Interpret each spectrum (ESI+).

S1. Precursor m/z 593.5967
**VERY STRONG (> 60 %)** 310.309 [C20H40NO+]
**STRONG (25–60 %)** 309.326 [C20H41N2+], 327.334 [C20H43N2O+], 593.600 [C38H77N2O2+ precursor]
**MEDIUM (5–25 %)** 119.090, 214.985, 311.311, 337.111, 467.825, 496.020
Assignment: [M+H]+ of C38H76N2O2; a weak lead is CCCCCCCCCCCCCCCCCC(=O)NCCNC(=O)CCCCCCCCCCCCCCCCC or something close to it. A better scan would help confirm this. It comes off at 9.5 min.
Structure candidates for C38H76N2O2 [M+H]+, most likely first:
  0.51 CCCCCCCCCCCCCCCCCC(=O)NCCNC(=O)CCCCCCCCCCCCCCCCC
  0.49 other

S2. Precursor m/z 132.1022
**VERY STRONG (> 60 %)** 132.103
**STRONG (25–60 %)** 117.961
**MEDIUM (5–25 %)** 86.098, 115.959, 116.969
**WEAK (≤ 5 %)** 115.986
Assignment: Ion C6H14NO2+, likely [M+H]+ of C6H13NO2; structure open. It comes off at 8.0 min.

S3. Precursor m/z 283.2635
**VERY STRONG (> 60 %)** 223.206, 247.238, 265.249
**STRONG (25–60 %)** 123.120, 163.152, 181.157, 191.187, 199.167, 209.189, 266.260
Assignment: Ion formula probably C18H35O2+. It comes off at 7.7 min.

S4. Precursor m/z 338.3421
**VERY STRONG (> 60 %)** 338.345 [C22H44NO+ precursor]
**STRONG (25–60 %)** 321.316 [C22H41O+ (loss of NH3)]
**MEDIUM (5–25 %)** 95.085 [C7H11+], 111.082 [C7H11O+], 114.088, 125.134 [C9H17+], 184.882, 189.064, 255.286, 303.299
Assignment: Tentatively the lipid FA 22:1 amide (C22H43NO, [M+H]+). It comes off at 8.4 min.

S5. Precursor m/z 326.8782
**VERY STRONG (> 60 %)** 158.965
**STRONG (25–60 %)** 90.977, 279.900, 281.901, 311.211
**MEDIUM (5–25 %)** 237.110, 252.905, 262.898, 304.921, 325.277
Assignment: Reads as inorganic or metal-containing ion. A better scan would help confirm this. It comes off at 9.5 min.

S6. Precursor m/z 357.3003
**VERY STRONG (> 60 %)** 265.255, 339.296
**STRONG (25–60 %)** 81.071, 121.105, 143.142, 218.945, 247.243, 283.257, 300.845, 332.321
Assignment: Ion C21H41O4+, likely [M+H]+ of C21H40O4; structure open. Some main peaks are unassigned, so the spectrum may be mixed. It comes off at 7.4 min.

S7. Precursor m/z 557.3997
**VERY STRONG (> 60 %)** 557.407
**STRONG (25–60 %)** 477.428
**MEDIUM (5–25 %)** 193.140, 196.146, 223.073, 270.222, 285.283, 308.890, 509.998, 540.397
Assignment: Ion formula probably C29H58NaO8+. Another ion of the same compound would help confirm this. It comes off at 7.8 min.

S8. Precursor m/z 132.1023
**VERY STRONG (> 60 %)** 132.103 [C6H14NO2+ precursor]
**STRONG (25–60 %)** 86.098 [C5H12N+ (loss of CH2O2)]
**MEDIUM (5–25 %)** 115.968
Assignment: [M+H]+ of C6H13NO2; a weak lead is Leucine, CC(C)CC(N)C(=O)O or something close to it. Likely class: Carboxylic acids and derivatives. It comes off at 8.3 min.
Structure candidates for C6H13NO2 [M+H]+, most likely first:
  0.53 Leucine, CC(C)CC(N)C(=O)O
  0.06 Isoleucine, CCC(C)C(N)C(=O)O
  0.41 other

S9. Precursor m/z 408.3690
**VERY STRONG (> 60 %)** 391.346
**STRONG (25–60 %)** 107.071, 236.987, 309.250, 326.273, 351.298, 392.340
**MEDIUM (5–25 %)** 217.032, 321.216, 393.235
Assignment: Ion formula probably C22H50NO5+. A better scan would help confirm this. It comes off at 7.4 min.

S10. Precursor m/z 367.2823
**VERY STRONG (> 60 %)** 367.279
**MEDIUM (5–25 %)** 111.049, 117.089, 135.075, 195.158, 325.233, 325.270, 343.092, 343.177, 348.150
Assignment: Ion formula probably C20H40NaO4+. Another ion of the same compound would help confirm this. Some main peaks are unassigned, so the spectrum may be mixed. It comes off at 7.4 min.

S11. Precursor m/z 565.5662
**VERY STRONG (> 60 %)** 282.277 [C18H36NO+], 310.309 [C20H40NO+], 565.569 [C36H73N2O2+ precursor]
**MEDIUM (5–25 %)** 281.295 [C18H37N2+], 283.287, 299.303 [C18H39N2O+], 300.311, 309.325 [C20H41N2+], 311.314, 327.334 [C20H43N2O+]
Assignment: Likely N-[2-(hexadecanoylamino)ethyl]octadecanamide, CCCCCCCCCCCCCCCCCC(=O)NCCNC(=O)CCCCCCCCCCCCCCC or a close isomer (C36H72N2O2, [M+H]+). It comes off at 8.6 min.
Structure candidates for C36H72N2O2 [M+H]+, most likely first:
  0.72 N-[2-(hexadecanoylamino)ethyl]octadecanamide, CCCCCCCCCCCCCCCCCC(=O)NCCNC(=O)CCCCCCCCCCCCCCC
  0.28 other

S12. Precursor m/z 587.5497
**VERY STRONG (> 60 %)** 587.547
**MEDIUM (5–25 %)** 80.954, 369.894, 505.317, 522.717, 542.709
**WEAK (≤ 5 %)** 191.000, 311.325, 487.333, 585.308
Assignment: The ion is C36H72N2NaO2+. Another ion of the same compound would help confirm this. It comes off at 8.6 min.

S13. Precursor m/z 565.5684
**VERY STRONG (> 60 %)** 282.280 [C18H36NO+], 310.313 [C20H40NO+], 565.575
**STRONG (25–60 %)** 284.811, 327.340 [C20H43N2O+]
**MEDIUM (5–25 %)** 129.057, 309.326 [C20H41N2+], 382.762, 384.736, 563.420
Assignment: [M+H]+ of C36H72N2O2; a weak lead is N-[2-(hexadecanoylamino)ethyl]octadecanamide, CCCCCCCCCCCCCCCCCC(=O)NCCNC(=O)CCCCCCCCCCCCCCC or something close to it. A better scan would help confirm this. It comes off at 8.5 min.
Structure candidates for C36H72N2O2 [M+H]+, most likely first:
  0.69 N-[2-(hexadecanoylamino)ethyl]octadecanamide, CCCCCCCCCCCCCCCCCC(=O)NCCNC(=O)CCCCCCCCCCCCCCC
  0.31 other

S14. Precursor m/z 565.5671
**VERY STRONG (> 60 %)** 282.279 [C18H36NO+], 310.309 [C20H40NO+]
**STRONG (25–60 %)** 311.315, 565.568 [C36H73N2O2+ precursor]
**MEDIUM (5–25 %)** 175.139, 283.273 [C17H35N2O+], 299.309 [C18H39N2O+], 327.341 [C20H43N2O+], 510.651, 549.478
Assignment: [M+H]+ of C36H72N2O2; a weak lead is N-[2-(hexadecanoylamino)ethyl]octadecanamide, CCCCCCCCCCCCCCCCCC(=O)NCCNC(=O)CCCCCCCCCCCCCCC or something close to it. A better scan would help confirm this. It comes off at 8.5 min.
Structure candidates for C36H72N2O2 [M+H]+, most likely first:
  0.69 N-[2-(hexadecanoylamino)ethyl]octadecanamide, CCCCCCCCCCCCCCCCCC(=O)NCCNC(=O)CCCCCCCCCCCCCCC
  0.31 other

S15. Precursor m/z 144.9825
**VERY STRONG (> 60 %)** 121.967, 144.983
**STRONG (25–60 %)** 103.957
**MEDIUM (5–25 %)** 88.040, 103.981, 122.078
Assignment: The ion is C5H2N2NaS+. A better scan would help confirm this. Some main peaks are unassigned, so the spectrum may be mixed. It comes off at 9.6 min.

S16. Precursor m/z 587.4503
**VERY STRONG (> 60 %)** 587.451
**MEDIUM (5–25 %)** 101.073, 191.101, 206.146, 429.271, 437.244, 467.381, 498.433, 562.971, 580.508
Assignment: Low-mass fragments fit 101.073 C4H9N2O+. No formula scored well. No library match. It comes off at 8.1 min.

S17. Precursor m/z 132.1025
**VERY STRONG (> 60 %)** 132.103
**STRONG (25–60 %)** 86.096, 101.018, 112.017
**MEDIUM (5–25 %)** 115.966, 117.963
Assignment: Ion C6H14NO2+, likely [M+H]+ of C6H13NO2; structure open. It comes off at 9.4 min.

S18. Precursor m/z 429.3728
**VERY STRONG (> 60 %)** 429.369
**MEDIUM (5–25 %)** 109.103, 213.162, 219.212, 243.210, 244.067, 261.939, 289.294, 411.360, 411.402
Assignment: Ion formula probably C29H49O2+. It comes off at 8.6 min.

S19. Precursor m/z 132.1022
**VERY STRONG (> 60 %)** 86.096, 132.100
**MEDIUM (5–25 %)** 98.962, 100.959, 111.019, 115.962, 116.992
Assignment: Losses from the precursor: CH2O2 to 86.096. Low-mass fragments fit 86.096 C5H12N+. Possible markers: 86.096 (leucine or isoleucine immonium). No formula scored well. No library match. It comes off at 9.3 min.

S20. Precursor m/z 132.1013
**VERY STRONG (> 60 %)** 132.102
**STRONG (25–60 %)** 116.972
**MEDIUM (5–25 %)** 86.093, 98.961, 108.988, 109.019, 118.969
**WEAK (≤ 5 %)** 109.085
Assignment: Ion formula probably C6H14NO2+. It comes off at 8.7 min.

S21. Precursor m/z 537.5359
**VERY STRONG (> 60 %)** 282.279 [C18H36NO+]
**STRONG (25–60 %)** 283.281, 537.537 [C34H69N2O2+ precursor]
**MEDIUM (5–25 %)** 281.297 [C18H37N2+], 299.307 [C18H39N2O+], 365.167
**WEAK (≤ 5 %)** 206.875, 325.275
Assignment: [M+H]+ of C34H68N2O2; a weak lead is N-[2-(hexadecanoylamino)ethyl]hexadecanamide, CCCCCCCCCCCCCCCC(=O)NCCNC(=O)CCCCCCCCCCCCCCC or something close to it. A better scan would help confirm this. It comes off at 8.8 min.
Structure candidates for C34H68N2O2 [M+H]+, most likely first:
  0.56 N-[2-(hexadecanoylamino)ethyl]hexadecanamide, CCCCCCCCCCCCCCCC(=O)NCCNC(=O)CCCCCCCCCCCCCCC
  0.03 2-hexyl-N-[2-(2-hexyldecanoylamino)ethyl]decanamide, CCCCCCCCC(CCCCCC)C(=O)NCCNC(=O)C(CCCCCC)CCCCCCCC
  0.41 other

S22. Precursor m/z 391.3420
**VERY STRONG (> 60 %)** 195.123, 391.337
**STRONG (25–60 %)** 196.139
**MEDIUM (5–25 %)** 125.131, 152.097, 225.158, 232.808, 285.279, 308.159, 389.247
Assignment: Ion formula probably C22H47O5+. A better scan would help confirm this. It comes off at 7.4 min.

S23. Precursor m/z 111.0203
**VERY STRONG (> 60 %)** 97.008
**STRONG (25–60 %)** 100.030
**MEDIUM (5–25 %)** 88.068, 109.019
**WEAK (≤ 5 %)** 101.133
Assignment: Ion formula probably C2H8O3P+. A better scan would help confirm this. Some main peaks are unassigned, so the spectrum may be mixed. It comes off at 8.0 min.

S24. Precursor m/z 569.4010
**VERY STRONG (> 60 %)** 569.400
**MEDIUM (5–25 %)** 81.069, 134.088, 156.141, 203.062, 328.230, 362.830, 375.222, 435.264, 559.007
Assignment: The ion is C30H58NaO8+. Another ion of the same compound would help confirm this. It comes off at 7.8 min.

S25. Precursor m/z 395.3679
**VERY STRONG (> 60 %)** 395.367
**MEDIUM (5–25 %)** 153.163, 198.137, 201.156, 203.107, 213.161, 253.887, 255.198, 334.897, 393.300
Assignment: Ion formula probably C29H47+. A better scan would help confirm this. Some main peaks are unassigned, so the spectrum may be mixed. It comes off at 8.4 min.

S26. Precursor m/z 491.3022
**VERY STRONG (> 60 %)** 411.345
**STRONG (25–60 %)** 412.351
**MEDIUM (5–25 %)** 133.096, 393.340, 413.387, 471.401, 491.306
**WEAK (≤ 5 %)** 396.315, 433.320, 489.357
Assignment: Losses from the precursor: SO3 to 411.345. Low-mass fragments fit 133.096 C5H13N2O2+. No formula scored well. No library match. It comes off at 8.1 min.

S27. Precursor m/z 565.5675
**VERY STRONG (> 60 %)** 282.279 [C18H36NO+], 565.564 [C36H73N2O2+ precursor]
**STRONG (25–60 %)** 310.311 [C20H40NO+]
**MEDIUM (5–25 %)** 281.297 [C18H37N2+], 283.283, 299.308 [C18H39N2O+], 300.306, 309.327 [C20H41N2+], 311.316, 327.334 [C20H43N2O+]
Assignment: Likely N-[2-(hexadecanoylamino)ethyl]octadecanamide, CCCCCCCCCCCCCCCCCC(=O)NCCNC(=O)CCCCCCCCCCCCCCC or a close isomer (C36H72N2O2, [M+H]+). It comes off at 8.6 min.
Structure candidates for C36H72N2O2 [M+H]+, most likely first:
  0.72 N-[2-(hexadecanoylamino)ethyl]octadecanamide, CCCCCCCCCCCCCCCCCC(=O)NCCNC(=O)CCCCCCCCCCCCCCC
  0.28 other

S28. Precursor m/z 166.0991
**VERY STRONG (> 60 %)** 166.099 [C8H12N3O+ precursor]
**STRONG (25–60 %)** 124.085 [C6H10N3+ (loss of C2H2O)]
**MEDIUM (5–25 %)** 149.105
Assignment: Ion C8H12N3O+, likely [M+H]+ of C8H11N3O; structure open. Likely class: Organonitrogen compounds. A better scan would help confirm this. It comes off at 9.0 min.

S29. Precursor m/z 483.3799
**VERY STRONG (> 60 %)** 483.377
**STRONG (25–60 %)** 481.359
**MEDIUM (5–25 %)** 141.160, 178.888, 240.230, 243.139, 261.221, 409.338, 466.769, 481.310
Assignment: Formula candidates: C27H51N2O5+ 0.11. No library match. It comes off at 7.8 min.

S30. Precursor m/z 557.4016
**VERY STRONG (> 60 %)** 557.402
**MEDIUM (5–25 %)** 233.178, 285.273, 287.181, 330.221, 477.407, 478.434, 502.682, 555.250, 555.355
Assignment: Ion formula probably C29H58NaO8+. Another ion of the same compound would help confirm this. It comes off at 7.9 min.

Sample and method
Source: Homo sapiens
Acquired on: maXis
Preparation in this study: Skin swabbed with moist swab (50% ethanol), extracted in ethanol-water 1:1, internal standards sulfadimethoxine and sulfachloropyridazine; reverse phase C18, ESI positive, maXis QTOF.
Clinical group: healthy
Extract: ethanol-water 1:1
Method: C18 reverse phase, ESI positive, maXis
Material: facial skin swab
Title: Shiseido skin samples
